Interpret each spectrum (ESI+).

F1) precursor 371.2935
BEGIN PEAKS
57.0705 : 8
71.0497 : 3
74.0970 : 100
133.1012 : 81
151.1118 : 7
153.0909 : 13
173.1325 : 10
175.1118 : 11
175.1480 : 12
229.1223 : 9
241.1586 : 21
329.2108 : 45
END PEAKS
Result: Likely siloxane background ion. This scan alone may not settle the call. Confidence 0.93. tR 10.5 min.

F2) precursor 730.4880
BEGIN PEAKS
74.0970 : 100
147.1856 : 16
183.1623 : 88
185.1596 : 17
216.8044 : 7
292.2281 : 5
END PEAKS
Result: By mass alone: 74.0970 C4H12N+. Formula candidates: C42H68NO9+ (53% of fragment height). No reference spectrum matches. tR 10.5 min.

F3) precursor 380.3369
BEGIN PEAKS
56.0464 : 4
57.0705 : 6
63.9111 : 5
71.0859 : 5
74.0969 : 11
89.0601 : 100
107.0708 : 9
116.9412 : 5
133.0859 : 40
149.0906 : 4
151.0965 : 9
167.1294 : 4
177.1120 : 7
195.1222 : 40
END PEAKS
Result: Tentatively 3,6,9,12-Tetraoxatetracosan-1-ol, CCCCCCCCCCCCOCCOCCOCCOCCO or a related isomer (C20H42O5, [M+NH4]+). Confidence 0.68. tR 10.4 min.
Annotated peaks: m/z 151.0965 C6H15O4+ | m/z 107.0708 C4H11O3+ | m/z 71.0859 C5H11+ | m/z 57.0705 C4H9+
Ranked candidates for C20H42O5 [M+NH4]+: 3,6,9,12-Tetraoxatetracosan-1-ol, CCCCCCCCCCCCOCCOCCOCCOCCO 0.68 | 2-[2-[2-(2-dodecan-2-yloxyethoxy)ethoxy]ethoxy]ethanol, CCCCCCCCCCC(C)OCCOCCOCCOCCO 0.09 | 2-[2-[2-(2-dodecan-3-yloxyethoxy)ethoxy]ethoxy]ethanol, CCCCCCCCCC(CC)OCCOCCOCCOCCO 0.06 | something else 0.17

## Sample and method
Source given for the study: environmental samples
Mass spectrometer: Q Exactive HF
Preparation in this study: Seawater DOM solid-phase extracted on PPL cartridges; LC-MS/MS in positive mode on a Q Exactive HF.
Run details: material: seawater dissolved organic matter; extract: PPL solid-phase extraction; setting: incubation experiment E3; method: LC-MS/MS positive mode, Q Exactive HF
Study: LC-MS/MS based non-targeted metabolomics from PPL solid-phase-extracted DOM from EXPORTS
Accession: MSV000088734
